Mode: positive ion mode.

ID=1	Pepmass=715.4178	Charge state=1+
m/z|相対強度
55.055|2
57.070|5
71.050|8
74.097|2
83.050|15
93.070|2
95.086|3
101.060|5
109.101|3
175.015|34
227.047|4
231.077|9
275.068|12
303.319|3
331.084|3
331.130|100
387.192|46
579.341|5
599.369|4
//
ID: Small ions: 101.060 C5H9O2+, 83.050 C5H7O+, 71.050 C4H7O+, 57.070 C4H9+. Retention 345 s.

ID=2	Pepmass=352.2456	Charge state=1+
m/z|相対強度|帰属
67.055|2|
74.097|5|C4H12N+
81.019|100|CH5O4+
94.027|28|C3H5NNaO+
95.035|3|
108.042|8|C4H7NNaO+
113.008|2|
122.058|4|
130.929|2|
136.074|3|
149.051|2|
150.089|14|C7H13NNaO+
165.113|8|C7H17O4+
180.100|8|C8H15NNaO2+
183.198|2|
194.115|40|C9H17NNaO2+
210.110|4|
296.184|3|
303.337|3|
352.248|5|C18H35NNaO4+ precursor
//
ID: Ion C18H35NNaO4+, likely [M+Na]+ of C18H35NO4; structure open. Retention 345 s.
Chance of each structure for C18H35NO4 [M+Na]+: CCCCCCCCC1OOC(CCCCCCCC(N)=O)O1 (in silico): 0.19 | not listed: 0.81

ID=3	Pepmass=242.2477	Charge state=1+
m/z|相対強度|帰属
57.071|10|C4H9+
67.091|1|
69.070|2|C5H9+
71.086|5|C5H11+
72.082|1|C4H10N+
74.061|3|C3H8NO+
83.086|3|C6H11+
85.102|1|C6H13+
88.076|16|C4H10NO+
100.077|1|C5H10NO+
102.092|9|C5H12NO+
116.107|3|C6H14NO+
130.122|1|C7H16NO+
166.990|1|
213.848|1|
242.248|100|C15H32NO+ precursor
//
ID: Tentatively Pentadecanamide, CCCCCCCCCCCCCCC(N)=O or a related isomer (C15H31NO, [M+H]+). Retention 346 s.
Chance of each structure for C15H31NO [M+H]+: Pentadecanamide, CCCCCCCCCCCCCCC(N)=O: 0.29 | not listed: 0.71

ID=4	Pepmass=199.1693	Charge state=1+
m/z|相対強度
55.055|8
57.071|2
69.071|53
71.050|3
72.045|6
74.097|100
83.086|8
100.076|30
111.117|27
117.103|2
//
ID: The ion is C12H23O2+. Some main peaks are unassigned, so the spectrum may be mixed. Retention 347 s.

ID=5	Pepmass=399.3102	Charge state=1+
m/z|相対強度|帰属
55.055|39|C4H7+
57.034|52|C3H5O+
57.071|49|C4H9+
61.029|17|C2H5O2+
67.055|51|C5H7+
69.070|100|C5H9+
71.086|30|C5H11+
74.097|21|
79.055|16|C6H7+
81.070|74|C6H9+
83.086|91|C6H11+
85.102|16|C6H13+
93.070|26|C7H9+
95.086|89|C7H11+
97.065|14|C6H9O+
97.102|59|C7H13+
107.086|21|C8H11+
109.101|48|C8H13+
111.117|21|C8H15+
117.055|48|C5H9O3+
121.101|50|C9H13+
123.117|19|C9H15+
135.117|40|C10H15+
149.132|22|C11H17+
247.242|25|C18H31+
265.252|39|C18H33O+
339.289|68|
399.308|36|C23H43O5+ precursor
//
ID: Tentative composition C23H43O5+. Retention 348 s.

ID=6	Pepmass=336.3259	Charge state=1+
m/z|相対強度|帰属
55.055|37|C4H7+
57.070|37|C4H9+
67.055|63|C5H7+
69.071|89|C5H9+
71.086|21|C5H11+
81.070|100|C6H9+
83.086|88|C6H11+
85.102|15|C6H13+
93.070|23|C7H9+
95.086|100|C7H11+
97.102|74|C7H13+
100.076|19|C5H10NO+
107.085|25|C8H11+
109.102|60|C8H13+
111.117|28|C8H15+
114.092|16|C6H12NO+
119.085|16|C9H11+
121.102|30|C9H13+
123.117|26|C9H15+
133.101|21|C10H13+
135.117|32|C10H15+
137.132|15|C10H17+
147.117|18|C11H15+
149.132|14|C11H17+
161.132|16|C12H17+
220.212|24|
301.288|22|
319.301|46|C22H39O+ (loss of NH3)
//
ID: A weak lead: FA 22:2 amide, C22H41NO, [M+H]+. Retention 348 s.

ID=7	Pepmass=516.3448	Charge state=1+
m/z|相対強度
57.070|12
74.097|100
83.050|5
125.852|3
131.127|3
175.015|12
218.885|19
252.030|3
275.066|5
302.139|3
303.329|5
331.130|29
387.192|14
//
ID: Small ions: 74.097 C4H12N+, 57.070 C4H9+. Retention 349 s.

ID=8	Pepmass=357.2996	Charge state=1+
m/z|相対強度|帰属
55.055|39|C4H7+
57.034|13|C3H5O+
57.071|48|C4H9+
67.055|59|C5H7+
69.070|89|C5H9+
71.086|31|C5H11+
79.055|24|C6H7+
81.070|82|C6H9+
83.086|80|C6H11+
85.102|20|C6H13+
93.070|40|C7H9+
95.086|90|C7H11+
97.065|25|C6H9O+
97.102|59|C7H13+
107.086|37|C8H11+
109.101|53|C8H13+
111.080|12|C7H11O+
111.117|24|C8H15+
121.101|100|C9H13+
123.117|18|C9H15+
135.117|83|C10H15+
139.112|9|C9H15O+
149.132|33|C11H17+
163.148|17|C12H19+
165.164|9|C12H21+
247.242|43|C18H31+
265.252|38|C18H33O+ (loss of C3H8O3)
339.289|29|
//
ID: A weak lead: MG 18:1, C21H40O4, [M+H]+. Retention 349 s.

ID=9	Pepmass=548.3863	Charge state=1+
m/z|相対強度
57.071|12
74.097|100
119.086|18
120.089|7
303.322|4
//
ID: Small ions: 119.086 C9H11+, 74.097 C4H12N+. Retention 350 s.

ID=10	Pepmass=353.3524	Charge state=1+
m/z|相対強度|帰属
57.071|18|C4H9+
70.981|8|
74.097|100|C4H12N+
219.243|16|
219.269|21|
228.029|6|
285.179|14|
303.313|10|
308.196|8|
312.175|7|
//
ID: A weak lead: FA 22:2 amide, C22H41NO, [M+NH4]+. This ion alone may not settle the call. Retention 350 s.

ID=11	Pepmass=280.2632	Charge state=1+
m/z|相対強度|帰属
55.055|44|C4H7+
57.071|29|C4H9+
67.055|50|C5H7+
69.071|92|C5H9+
71.086|16|C5H11+
81.070|98|C6H9+
83.086|80|C6H11+
93.070|21|C7H9+
95.086|100|C7H11+
97.065|16|C6H9O+
97.102|58|C7H13+
100.076|21|C5H10NO+
107.086|21|C8H11+
109.101|73|C8H13+
114.092|22|C6H12NO+
119.086|18|C9H11+
121.102|24|C9H13+
123.117|36|C9H15+
133.101|23|C10H13+
135.117|22|C10H15+
137.133|19|C10H17+
147.117|21|C11H15+
149.133|21|C11H17+
161.133|18|
163.148|19|C12H19+
245.226|52|C18H29+ (loss of H2O + NH3)
263.237|69|C18H31O+ (loss of NH3)
280.263|40|C18H34NO+ precursor
//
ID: A weak lead: FA 18:2 amide, C18H33NO, [M+H]+. Retention 352 s.

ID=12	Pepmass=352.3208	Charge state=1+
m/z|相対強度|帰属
55.019|9|C3H3O+
55.055|12|C4H7+
57.071|23|C4H9+
67.055|64|C5H7+
69.071|36|C5H9+
71.086|15|C5H11+
74.097|8|
81.070|88|C6H9+
83.086|32|C6H11+
85.065|5|C5H9O+
93.070|9|C7H9+
95.086|100|C7H11+
97.066|6|C6H9O+
97.102|17|C7H13+
107.085|12|C8H11+
109.102|58|C8H13+
121.101|15|C9H13+
123.117|25|C9H15+
133.101|6|C10H13+
135.117|16|C10H15+
137.132|14|C10H17+
141.128|9|C9H17O+
149.132|9|C11H17+
151.148|5|C11H19+
163.148|8|C12H19+
287.699|5|
317.282|13|
335.295|33|C22H39O2+ (loss of NH3)
//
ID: A weak lead: FA 22:3, C22H38O2, [M+NH4]+. Retention 353 s.

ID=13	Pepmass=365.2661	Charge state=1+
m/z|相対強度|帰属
57.070|1|C4H9+
83.011|18|C2H4NaO2+
118.151|1|
150.109|1|
253.136|1|
291.192|1|
305.245|10|C18H34NaO2+ (loss of C2H4O2)
309.197|2|
365.266|100|C20H38NaO4+ precursor
//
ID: Tentatively 9-acetyloxyoctadecanoic acid, CCCCCCCCCC(CCCCCCCC(=O)O)OC(C)=O or a related isomer (C20H38O4, [M+Na]+). Likely class: Fatty Acyls. Retention 357 s.
Chance of each structure for C20H38O4 [M+Na]+: 9-acetyloxyoctadecanoic acid, CCCCCCCCCC(CCCCCCCC(=O)O)OC(C)=O: 0.10 | 10-acetyloxyoctadecanoic acid, CCCCCCCCC(CCCCCCCCC(=O)O)OC(C)=O: 0.10 | 8-acetyloxyoctadecanoic acid, CCCCCCCCCCC(CCCCCCC(=O)O)OC(C)=O: 0.08 | 12-acetyloxyoctadecanoic acid, CCCCCCC(CCCCCCCCCCC(=O)O)OC(C)=O: 0.03 | 7-acetyloxyoctadecanoic acid, CCCCCCCCCCCC(CCCCCC(=O)O)OC(C)=O: 0.03 | not listed: 0.66

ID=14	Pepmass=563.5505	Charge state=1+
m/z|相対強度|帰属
55.055|21|C4H7+
57.071|41|C4H9+
67.055|13|C5H7+
69.070|60|C5H9+
71.086|26|C5H11+
81.070|33|C6H9+
83.086|61|C6H11+
85.102|15|C6H13+
86.060|11|C4H8NO+
95.086|35|C7H11+
97.065|16|C6H9O+
97.101|62|C7H13+
100.076|20|C5H10NO+
107.086|15|C8H11+
109.101|24|C8H13+
111.081|16|C7H11O+
111.117|30|C8H15+
114.091|23|C6H12NO+
121.101|23|C9H13+
123.117|11|C9H15+
125.096|11|C8H13O+
128.107|14|C7H14NO+
135.117|28|C10H15+
149.132|23|C11H17+
163.148|12|C12H19+
247.242|40|C18H31+
265.252|39|C18H33O+
282.279|100|
//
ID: The ion is C36H71N2O2+. Likely class: Fatty Acyls. Retention 358 s.

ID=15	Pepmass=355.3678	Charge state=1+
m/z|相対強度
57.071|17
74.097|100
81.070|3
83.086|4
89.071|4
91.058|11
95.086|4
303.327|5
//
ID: Candidate ion formulas, none certain: C22H47N2O+ (65% of fragment height). Top candidate: [M+H]+ of C22H46N2O. Assuming C22H47N2O+: fragments: 89.071 C3H9N2O+, 74.097 C4H12N+, 57.071 C4H9+. Retention 358 s.

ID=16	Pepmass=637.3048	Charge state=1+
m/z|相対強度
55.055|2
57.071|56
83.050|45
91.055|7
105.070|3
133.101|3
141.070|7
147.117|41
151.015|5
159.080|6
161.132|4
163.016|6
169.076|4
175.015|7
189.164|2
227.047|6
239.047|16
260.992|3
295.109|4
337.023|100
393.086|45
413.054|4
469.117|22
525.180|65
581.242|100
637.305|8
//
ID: Tentative composition C33H51O8P2+. Retention 361 s.

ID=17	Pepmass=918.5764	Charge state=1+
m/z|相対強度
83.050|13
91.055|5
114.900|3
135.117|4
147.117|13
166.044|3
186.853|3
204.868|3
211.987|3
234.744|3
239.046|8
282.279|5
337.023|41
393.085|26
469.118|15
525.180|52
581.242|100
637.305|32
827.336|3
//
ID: Small ions: 147.117 C11H15+, 91.055 C7H7+, 83.050 C5H7O+. Retention 361 s.

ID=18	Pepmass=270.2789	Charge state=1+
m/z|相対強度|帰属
55.055|1|
57.071|10|C4H9+
69.070|2|C5H9+
71.050|1|C4H7O+
71.086|5|C5H11+
74.061|4|C3H8NO+
81.070|1|C6H9+
83.086|2|C6H11+
85.102|2|C6H13+
88.076|15|C4H10NO+
95.086|1|C7H11+
97.102|1|C7H13+
100.076|1|C5H10NO+
102.092|10|C5H12NO+
111.081|1|C7H11O+
116.107|3|C6H14NO+
130.123|1|C7H16NO+
158.155|1|
172.170|1|C10H22NO+ (loss of C7H14)
270.279|100|C17H36NO+ precursor
//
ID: Tentatively Heptadecanamide, CCCCCCCCCCCCCCCCC(N)=O or a related isomer (C17H35NO, [M+H]+). Retention 361 s.
Chance of each structure for C17H35NO [M+H]+: Heptadecanamide, CCCCCCCCCCCCCCCCC(N)=O: 0.59 | not listed: 0.41

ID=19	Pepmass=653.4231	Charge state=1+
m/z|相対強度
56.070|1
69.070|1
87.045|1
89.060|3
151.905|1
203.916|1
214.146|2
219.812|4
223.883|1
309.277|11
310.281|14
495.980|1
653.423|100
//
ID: Small ions: 89.060 C4H9O2+, 87.045 C4H7O2+, 69.070 C5H9+. Possible markers: 89.060 (polyethylene glycol unit). Retention 364 s.

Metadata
Source: Escherichia coli
Mass spectrometer: Q Exactive HF
Run details: genotype: wild type; extract: ethyl acetate, resuspended in 50% methanol; material: cell extract; treatment: no protein control; strain: BW25113
Dataset: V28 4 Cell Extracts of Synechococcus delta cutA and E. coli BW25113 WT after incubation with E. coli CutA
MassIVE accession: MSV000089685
